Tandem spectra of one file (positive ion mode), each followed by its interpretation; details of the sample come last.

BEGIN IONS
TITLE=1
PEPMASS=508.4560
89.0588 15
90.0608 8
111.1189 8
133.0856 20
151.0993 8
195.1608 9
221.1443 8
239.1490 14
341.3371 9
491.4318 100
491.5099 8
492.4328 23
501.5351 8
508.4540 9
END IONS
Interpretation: Tentatively 2-[2-[2-[2-(2-octadecoxyethoxy)ethoxy]ethoxy]ethoxy]ethanol, CCCCCCCCCCCCCCCCCCOCCOCCOCCOCCOCCO or a related isomer (C28H58O6, [M+NH4]+). Likely class: Organooxygen compounds. A better scan would help confirm this. Confidence 0.50. RT = 9.1 min.
Peak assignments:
- 239.1490 C10H23O6+
- 491.4318 C28H59O6+
- 508.4540 C28H62NO6+ (precursor)
Candidates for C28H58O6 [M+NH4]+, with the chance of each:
- 0.40 2-[2-[2-[2-(2-octadecoxyethoxy)ethoxy]ethoxy]ethoxy]ethanol, CCCCCCCCCCCCCCCCCCOCCOCCOCCOCCOCCO
- 0.60 not listed

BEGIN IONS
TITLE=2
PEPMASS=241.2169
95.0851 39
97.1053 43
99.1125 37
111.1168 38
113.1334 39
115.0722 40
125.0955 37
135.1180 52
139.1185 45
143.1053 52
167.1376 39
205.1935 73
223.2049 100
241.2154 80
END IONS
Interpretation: The ion is C15H29O2+. Much of the strong signal is not assigned to this ion. RT = 7.7 min

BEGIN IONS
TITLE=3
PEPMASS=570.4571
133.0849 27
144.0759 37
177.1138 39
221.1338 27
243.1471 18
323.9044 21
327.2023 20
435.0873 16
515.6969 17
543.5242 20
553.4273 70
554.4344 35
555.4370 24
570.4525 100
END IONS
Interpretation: Tentative composition C29H64NO9+. This spectrum alone may not be enough to confirm it. RT = 6.9 min

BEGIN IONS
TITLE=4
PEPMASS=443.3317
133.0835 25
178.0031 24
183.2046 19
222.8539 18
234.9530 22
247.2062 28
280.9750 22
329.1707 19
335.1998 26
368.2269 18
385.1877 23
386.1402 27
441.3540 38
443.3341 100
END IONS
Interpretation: Tentative composition C23H48NaO6+. Another ion of the same compound would help confirm this. Much of the strong signal is not assigned to this ion. RT = 7.3 min

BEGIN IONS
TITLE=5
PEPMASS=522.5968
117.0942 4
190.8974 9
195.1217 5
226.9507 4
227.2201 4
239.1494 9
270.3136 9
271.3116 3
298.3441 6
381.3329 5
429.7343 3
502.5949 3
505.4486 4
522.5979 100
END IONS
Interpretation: Tentative composition C36H76N+. RT = 9.2 min

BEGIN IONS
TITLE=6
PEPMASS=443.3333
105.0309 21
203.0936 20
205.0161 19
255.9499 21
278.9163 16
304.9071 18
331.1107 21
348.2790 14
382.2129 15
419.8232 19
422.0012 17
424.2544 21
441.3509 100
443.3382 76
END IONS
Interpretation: Tentative composition C23H48NaO6+. Another ion of the same compound would help confirm this. Much of the strong signal is not assigned to this ion. RT = 7.0 min

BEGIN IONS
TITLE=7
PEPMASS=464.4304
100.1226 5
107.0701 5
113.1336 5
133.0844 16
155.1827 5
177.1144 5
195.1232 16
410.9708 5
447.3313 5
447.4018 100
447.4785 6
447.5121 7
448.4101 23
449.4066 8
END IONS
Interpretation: Likely formula C26H54O5 ([M+NH4]+, ion C26H58NO5+). A better scan would help confirm this. Confidence 0.78. RT = 9.1 min.
Peak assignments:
- 107.0701 C4H11O3+
- 113.1336 C8H17+
- 195.1232 C8H19O5+
- 447.4018 C26H55O5+
Candidates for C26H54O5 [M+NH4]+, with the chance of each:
- 0.15 CCCCCCCCCCCCCCOCC(C)OCC(C)OCC(C)OCC(C)O (in silico)
- 0.85 not listed

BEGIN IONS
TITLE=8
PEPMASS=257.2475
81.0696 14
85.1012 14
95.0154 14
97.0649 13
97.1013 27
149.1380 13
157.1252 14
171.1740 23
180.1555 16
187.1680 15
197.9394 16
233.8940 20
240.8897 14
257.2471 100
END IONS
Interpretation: Tentative composition C16H33O2+. RT = 7.9 min

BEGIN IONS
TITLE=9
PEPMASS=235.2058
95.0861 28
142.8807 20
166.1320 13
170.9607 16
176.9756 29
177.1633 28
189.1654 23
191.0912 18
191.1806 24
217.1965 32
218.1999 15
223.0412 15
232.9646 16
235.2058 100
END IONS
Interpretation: The ion is C16H27O+. RT = 7.1 min

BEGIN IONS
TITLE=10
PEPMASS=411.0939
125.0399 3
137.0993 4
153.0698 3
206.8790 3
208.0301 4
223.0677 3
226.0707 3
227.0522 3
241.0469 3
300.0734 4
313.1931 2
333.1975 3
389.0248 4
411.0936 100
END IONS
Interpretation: Tentative composition C20H15F3N2NaO3+. Another ion of the same compound would help confirm this. Confidence 0.79. RT = 6.6 min.
Peak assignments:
- 227.0522 C11H9F2O3+
- 411.0936 C20H15F3N2NaO3+ (precursor)

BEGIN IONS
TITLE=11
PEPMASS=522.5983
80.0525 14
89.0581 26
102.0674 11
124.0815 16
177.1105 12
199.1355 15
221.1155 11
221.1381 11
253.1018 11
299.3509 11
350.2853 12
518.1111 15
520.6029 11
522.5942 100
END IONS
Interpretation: Tentative composition C36H76N+. Much of the strong signal is not assigned to this ion. RT = 7.4 min

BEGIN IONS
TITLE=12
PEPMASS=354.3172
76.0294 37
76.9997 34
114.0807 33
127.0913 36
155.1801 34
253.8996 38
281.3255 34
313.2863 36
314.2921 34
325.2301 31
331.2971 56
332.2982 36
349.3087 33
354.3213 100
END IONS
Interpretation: Low-mass fragments fit 155.1801 C11H23+. RT = 8.0 min

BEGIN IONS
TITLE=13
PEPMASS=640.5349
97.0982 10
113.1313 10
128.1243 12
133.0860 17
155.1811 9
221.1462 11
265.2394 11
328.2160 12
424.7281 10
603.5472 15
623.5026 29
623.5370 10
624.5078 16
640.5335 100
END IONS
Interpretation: Tentative composition C34H74NO9+. This spectrum alone may not be enough to confirm it. RT = 9.1 min

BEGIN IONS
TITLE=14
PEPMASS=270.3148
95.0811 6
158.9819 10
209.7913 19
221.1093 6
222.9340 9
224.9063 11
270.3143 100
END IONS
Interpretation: The ion is C18H40N+. A better scan would help confirm this. RT = 6.8 min

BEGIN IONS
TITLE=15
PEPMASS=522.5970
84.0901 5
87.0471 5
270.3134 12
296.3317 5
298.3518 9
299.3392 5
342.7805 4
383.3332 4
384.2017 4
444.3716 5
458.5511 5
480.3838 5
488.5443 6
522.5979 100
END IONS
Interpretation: Tentative composition C36H76N+. RT = 7.9 min

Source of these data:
Study organism: Homo sapiens
Acquired on: maXis
Preparation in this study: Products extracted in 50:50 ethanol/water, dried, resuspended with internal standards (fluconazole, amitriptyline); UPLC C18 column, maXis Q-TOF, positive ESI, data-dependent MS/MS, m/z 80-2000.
This injection: material: personal beauty product; method: UPLC-Q-TOF maXis positive mode
Title: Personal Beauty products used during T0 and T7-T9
